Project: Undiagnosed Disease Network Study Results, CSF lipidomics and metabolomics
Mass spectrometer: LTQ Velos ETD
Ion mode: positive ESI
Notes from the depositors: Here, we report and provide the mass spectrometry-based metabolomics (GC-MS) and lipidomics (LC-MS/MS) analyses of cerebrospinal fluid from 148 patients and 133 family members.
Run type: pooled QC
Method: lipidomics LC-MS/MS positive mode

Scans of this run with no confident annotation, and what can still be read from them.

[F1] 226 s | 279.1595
149.0237 ... 100.0 = C8H5O3+
279.1576 ... 62.5 = C16H23O4+ (precursor)
261.1856 ... 11.9
137.0967 ... 11.1 = C9H13O+
123.0808 ... 8.7 = C8H11O+
109.1013 ... 8.3 = C8H13+
261.1487 ... 7.6 = C16H21O3+ (loss of H2O)
261.0974 ... 6.4
233.1533 ... 6.2 = C15H21O2+ (loss of CH2O2)
121.1016 ... 5.9 = C9H13+
243.1385 ... 5.6 = C16H19O2+ (loss of 2 H2O)
261.2218 ... 5.3
163.1121 ... 5.1 = C11H15O+
221.1541 ... 5.1 = C14H21O2+ (loss of C2H2O2)
107.0860 ... 5.1 = C8H11+
139.1123 ... 4.8 = C9H15O+
133.0857 ... 4.8
95.0850 ... 4.7 = C7H11+
215.1435 ... 4.6 = C15H19O+ (loss of CH2O2 + H2O)
191.1064 ... 4.2 = C12H15O2+ (loss of C4H8O2)
219.1387 ... 4.2 = C14H19O2+ (loss of C2H4O2)
221.1176 ... 4.0 = C13H17O3+ (loss of C3H6O)
Annotation: Ion C16H23O4+, likely [M+H]+ of C16H22O4; structure open. Class: Benzene and substituted derivatives.
Possible structures for C16H22O4 [M+H]+ (probability): Dibutyl phthalate, CCCCOC(=O)c1ccccc1C(=O)OCCCC 0.30 | Diisobutyl phthalate, CC(C)COC(=O)c1ccccc1C(=O)OCC(C)C 0.08 | MEHP, CCCCC(CC)COC(=O)c1ccccc1C(=O)O 0.07 | Octyl hydrogen phthalate, CCCCCCCCOC(=O)c1ccccc1C(=O)O 0.06 | something else 0.49

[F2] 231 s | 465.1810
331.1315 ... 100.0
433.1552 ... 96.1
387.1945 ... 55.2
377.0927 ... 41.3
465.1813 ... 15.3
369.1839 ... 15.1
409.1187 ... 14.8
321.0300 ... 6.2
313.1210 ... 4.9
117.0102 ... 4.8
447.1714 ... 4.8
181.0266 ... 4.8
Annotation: Precursor loses CH4O to 433.1552, C4H8 to 409.1187. Ranked ion formulas (unconfirmed): C20H35O8P2+, score 0.80. The first would be C20H34O8P2 as [M+H]+. Under C20H35O8P2+: fragment formulas: 447.1714 C20H33O7P2+, 433.1552 C19H31O7P2+, 409.1187 C16H27O8P2+, 377.0927 C15H23O7P2+, 369.1839 C19H30O5P+, 321.0300 C11H15O7P2+, 313.1210 C15H22O5P+, 181.0266 C5H10O5P+.

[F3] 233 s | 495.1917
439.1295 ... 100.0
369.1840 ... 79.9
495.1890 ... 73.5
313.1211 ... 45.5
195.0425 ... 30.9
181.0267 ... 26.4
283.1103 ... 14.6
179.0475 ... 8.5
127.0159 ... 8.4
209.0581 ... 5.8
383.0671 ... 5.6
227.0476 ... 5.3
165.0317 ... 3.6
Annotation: Precursor loses C4H8 to 439.1295. Ranked ion formulas (unconfirmed): C21H37O9P2+, score 0.84. The first would be C21H36O9P2 as [M+H]+. Under C21H37O9P2+: fragments: 439.1295 C17H29O9P2+, 383.0671 C13H21O9P2+, 369.1840 C19H30O5P+, 313.1211 C15H22O5P+, 283.1103 C14H20O4P+, 227.0476 C10H12O4P+, 209.0581 C7H14O5P+, 195.0425 C6H12O5P+, 181.0267 C5H10O5P+, 179.0475 C6H12O4P+, 127.0159 C2H8O4P+.

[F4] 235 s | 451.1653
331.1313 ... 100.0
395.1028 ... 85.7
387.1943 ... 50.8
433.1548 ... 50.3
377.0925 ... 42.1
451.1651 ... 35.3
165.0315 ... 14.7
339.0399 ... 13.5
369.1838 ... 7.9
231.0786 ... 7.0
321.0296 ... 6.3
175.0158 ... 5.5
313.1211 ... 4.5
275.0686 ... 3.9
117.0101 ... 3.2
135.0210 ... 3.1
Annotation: Precursor loses H2O to 433.1548, C4H8 to 395.1028. Ranked ion formulas (unconfirmed): C19H33O8P2+, score 0.77; C24H29NaO5P+, score 0.09. The first would be C19H32O8P2 as [M+H]+. Under C19H33O8P2+: peaks explained: 433.1548 C19H31O7P2+, 395.1028 C15H25O8P2+, 377.0925 C15H23O7P2+, 369.1838 C19H30O5P+, 339.0399 C11H17O8P2+, 321.0296 C11H15O7P2+, 313.1211 C15H22O5P+, 231.0786 C10H16O4P+, 175.0158 C6H8O4P+, 165.0315 C5H10O4P+.

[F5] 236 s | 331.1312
331.1314 ... 100.0 = C15H24O6P+ (precursor)
175.0159 ... 63.4 = C6H8O4P+
231.0788 ... 20.0 = C10H16O4P+
275.0689 ... 18.9 = C11H16O6P+ (loss of C4H8)
227.0477 ... 5.7 = C10H12O4P+
101.0598 ... 5.2 = C5H9O2+
Annotation: Ion formula probably C15H24O6P+.
Possible structures for C15H23O6P [M+H]+ (probability): CCCCOP(=O)(OCC1(CO)COC1)Oc1ccccc1 (in silico) 0.15 | something else 0.85

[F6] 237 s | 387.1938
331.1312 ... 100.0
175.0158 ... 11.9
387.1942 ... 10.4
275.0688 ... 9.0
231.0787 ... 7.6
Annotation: Precursor loses C4H8 to 331.1312. Ranked ion formulas (unconfirmed): C19H32O6P+, score 0.58. Under C19H32O6P+: main product ions: 331.1312 C15H24O6P+, 275.0688 C11H16O6P+, 231.0787 C10H16O4P+, 175.0158 C6H8O4P+.

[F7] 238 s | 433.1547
433.1549 ... 100.0 = C19H31O7P2+ (precursor)
377.0927 ... 54.1 = C15H23O7P2+ (loss of C4H8)
117.0102 ... 22.0
321.0298 ... 21.4 = C11H15O7P2+
147.0210 ... 12.4 = C5H8O3P+
347.0820 ... 5.0 = C14H21O6P2+ (loss of C5H10O)
244.9981 ... 4.4 = C5H11O7P2+
175.0159 ... 3.1 = C6H8O4P+
165.0316 ... 2.9 = C5H10O4P+
332.1346 ... 2.6
388.1976 ... 2.3
241.0630 ... 1.9
231.0789 ... 1.7
Annotation: Ion formula probably C19H31O7P2+.
Possible structures for C19H30O7P2 [M+H]+ (probability): CC(C)(C)c1ccc(OP2(=O)OCC3(COP(=O)(O)C3)CO2)c(C(C)(C)C)c1 (in silico) 0.16 | something else 0.84

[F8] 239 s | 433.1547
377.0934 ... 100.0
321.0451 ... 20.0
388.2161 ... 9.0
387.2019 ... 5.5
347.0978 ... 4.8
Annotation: Precursor loses C4H8 to 377.0934. Ranked ion formulas (unconfirmed): C20H25N4O5S+, score 0.26.
